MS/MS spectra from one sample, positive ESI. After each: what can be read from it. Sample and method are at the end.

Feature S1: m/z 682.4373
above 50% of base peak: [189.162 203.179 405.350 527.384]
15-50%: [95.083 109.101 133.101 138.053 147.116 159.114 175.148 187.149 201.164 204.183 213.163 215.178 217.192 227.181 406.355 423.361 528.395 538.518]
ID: Tentative composition C44H60NO5+. Estimated probability 0.82. Eluted at 687 s.
Peak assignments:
109.101 C8H13+
133.101 C10H13+
147.116 C11H15+
175.148 C13H19+
187.149 C14H19+
189.162 C14H21+
201.164 C15H21+
203.179 C15H23+
213.163 C16H21+
215.178 C16H23+
227.181 C17H23+
405.350 C30H45+
423.361 C30H47O+
527.384 C37H51O2+

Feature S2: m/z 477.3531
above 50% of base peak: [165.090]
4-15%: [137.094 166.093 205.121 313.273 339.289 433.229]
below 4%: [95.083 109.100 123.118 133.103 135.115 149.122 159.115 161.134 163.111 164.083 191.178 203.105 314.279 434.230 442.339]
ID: Tentative composition C29H49O5+. Estimated probability 0.56. Eluted at 338 s.
Peak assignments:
165.090 C10H13O2+
205.121 C13H17O2+
313.273 C19H37O3+
339.289 C21H39O3+

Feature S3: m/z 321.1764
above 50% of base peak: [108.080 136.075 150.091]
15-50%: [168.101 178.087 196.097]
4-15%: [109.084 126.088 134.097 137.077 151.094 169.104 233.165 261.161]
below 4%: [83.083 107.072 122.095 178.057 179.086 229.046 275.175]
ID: Likely formula C17H24N2O4 ([M+H]+, ion C17H25N2O4+). Estimated probability 0.88. Eluted at 139 s.
Peak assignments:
108.080 C7H10N+
134.097 C9H12N+
136.075 C8H10NO+
150.091 C9H12NO+
168.101 C9H14NO2+
178.087 C10H12NO2+
196.097 C10H14NO3+
233.165 C14H21N2O+ (C3H4O3 lost)
261.161 C15H21N2O2+ (C2H4O2 lost)

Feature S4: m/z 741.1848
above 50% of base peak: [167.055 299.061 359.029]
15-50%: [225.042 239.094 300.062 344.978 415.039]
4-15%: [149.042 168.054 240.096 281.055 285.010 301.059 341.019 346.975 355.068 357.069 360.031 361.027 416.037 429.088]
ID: Likely siloxane background ion. Estimated probability 0.95. Eluted at 811 s.

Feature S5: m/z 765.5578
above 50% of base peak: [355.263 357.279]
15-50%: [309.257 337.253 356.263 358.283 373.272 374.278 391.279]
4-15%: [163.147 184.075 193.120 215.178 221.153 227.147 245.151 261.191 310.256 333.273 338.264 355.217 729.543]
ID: Tentative composition C48H77O7+. Estimated probability 0.51. Eluted at 606 s.
Peak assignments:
163.147 C12H19+
193.120 C12H17O2+
215.178 C16H23+
221.153 C14H21O2+
245.151 C16H21O2+
309.257 C23H33+
337.253 C24H33O+
355.263 C24H35O2+
357.279 C24H37O2+
373.272 C24H37O3+
729.543 C48H73O5+ (2 H2O lost)
Possible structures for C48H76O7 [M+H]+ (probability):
CC(CCC(=O)OC1CCC2(C)C(CCC3C2CC(O)C2(C)C(C(C)CCC(=O)O)CCC32)C1)C1CCC2C3CCC4CC(O)CCC4(C)C3CC(=O)C12C 14%
not listed 86%

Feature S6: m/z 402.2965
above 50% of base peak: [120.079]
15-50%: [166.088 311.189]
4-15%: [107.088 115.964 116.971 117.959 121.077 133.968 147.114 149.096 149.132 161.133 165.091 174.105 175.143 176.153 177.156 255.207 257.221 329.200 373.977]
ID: Tentative composition C25H40NO3+. Estimated probability 0.61. Eluted at 522 s.
Peak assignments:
120.079 C8H10N+
149.096 C10H13O+
149.132 C11H17+
161.133 C12H17+
165.091 C10H13O2+

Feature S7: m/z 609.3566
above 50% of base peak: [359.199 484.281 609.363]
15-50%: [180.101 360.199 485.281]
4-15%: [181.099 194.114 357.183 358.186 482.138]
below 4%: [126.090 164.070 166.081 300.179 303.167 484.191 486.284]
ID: Tentative composition C34H49N4O6+. Likely class: Tetrapyrroles and derivatives. Estimated probability 0.66. Eluted at 171 s.
Peak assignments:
180.101 C10H14NO2+
181.099 C9H13N2O2+
194.114 C6H16N3O4+
609.363 C34H49N4O6+ precursor

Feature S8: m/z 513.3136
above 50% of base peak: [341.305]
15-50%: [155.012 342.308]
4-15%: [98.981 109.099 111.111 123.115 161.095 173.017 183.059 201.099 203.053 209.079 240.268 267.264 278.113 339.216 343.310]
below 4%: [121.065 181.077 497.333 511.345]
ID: A weak lead: LPG 18:0, C24H49O9P, [M+H]+. This scan alone may not settle the call. Estimated probability 0.62. Eluted at 430 s.
Peak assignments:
123.115 C9H15+
161.095 C11H13O+
203.053 C8H11O6+
209.079 C11H13O4+
341.305 C21H41O3+

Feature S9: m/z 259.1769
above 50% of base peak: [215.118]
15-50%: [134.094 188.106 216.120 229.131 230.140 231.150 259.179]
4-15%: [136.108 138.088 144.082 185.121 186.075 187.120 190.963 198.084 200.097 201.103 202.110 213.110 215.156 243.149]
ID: Tentative composition C16H23N2O+. Estimated probability 0.61. Eluted at 303 s.
Peak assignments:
144.082 C10H10N+
188.106 C12H14NO+ (C4H9N lost)
201.103 C12H13N2O+ (C4H10 lost)
215.118 C13H15N2O+ (C3H8 lost)
215.156 C14H19N2+ (C2H4O lost)
229.131 C14H17N2O+ (C2H6 lost)
231.150 C14H19N2O+ (C2H4 lost)
243.149 C15H19N2O+ (CH4 lost)
259.179 C16H23N2O+ precursor

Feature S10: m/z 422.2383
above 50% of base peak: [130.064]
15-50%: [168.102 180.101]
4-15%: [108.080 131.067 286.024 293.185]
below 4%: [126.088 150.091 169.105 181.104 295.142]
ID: Likely formula C25H31N3O3 ([M+H]+, ion C25H32N3O3+). Estimated probability 0.90. Eluted at 212 s.
Peak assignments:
108.080 C7H10N+
130.064 C9H8N+
168.102 C9H14NO2+
180.101 C10H14NO2+
293.185 C16H25N2O3+

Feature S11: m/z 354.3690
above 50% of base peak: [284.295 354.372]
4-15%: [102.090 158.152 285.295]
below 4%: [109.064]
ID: Likely formula C23H47NO ([M+H]+, ion C23H48NO+). Likely class: Fatty Acyls. Estimated probability 1.00. Eluted at 760 s.
Peak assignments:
102.090 C5H12NO+
158.152 C9H20NO+
284.295 C18H38NO+ (C5H10 lost)
354.372 C23H48NO+ precursor
Possible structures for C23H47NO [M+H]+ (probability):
amylamine-C18:0, CCCCCCCCCCCCCCCCCC(=O)NCCCCC 30%
N-(3-methylbutyl)octadecanamide, CCCCCCCCCCCCCCCCCC(=O)NCCC(C)C 14%
CCCCCNC(=O)CCCCCCCCCCCCCCC(C)C (in silico) 5%
CCCCCCCCCCCCCCCCCC(=O)NCC(C)CC (in silico) 4%
not listed 47%

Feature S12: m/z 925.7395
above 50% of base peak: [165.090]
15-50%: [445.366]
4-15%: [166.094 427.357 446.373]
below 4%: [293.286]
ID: Tentative composition C58H101O8+. Likely class: Prenol lipids. Estimated probability 0.80. Eluted at 455 s.
Peak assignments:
165.090 C10H13O2+
427.357 C29H47O2+
445.366 C29H49O3+
Possible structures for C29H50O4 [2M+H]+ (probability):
Cc1c(C)c2c(c(C)c1O)CCC(C)(CCCC(C)CCCC(C)(O)CCCC(C)(C)O)O2 24%
CC1=C(C)C(=O)C(CCC(C)(O)CCCC(C)CCCC(C)CCCC(C)CO)=C(C)C1=O 10%
CC1=C(C)C(=O)C(CCC(C)(O)CCCC(C)CCCC(C)CCCC(C)(C)O)=C(C)C1=O 5%
Cc1c(C)c2c(c(C)c1O)CCC(C)(CCCC(C)CC(O)CC(C)CCCC(C)(C)O)O2 4%
not listed 57%

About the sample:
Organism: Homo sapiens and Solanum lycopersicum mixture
MS platform: maXis
Extract: 70/30 methanol/water, SPE Oasis HLB
Serum percent: 0
Material: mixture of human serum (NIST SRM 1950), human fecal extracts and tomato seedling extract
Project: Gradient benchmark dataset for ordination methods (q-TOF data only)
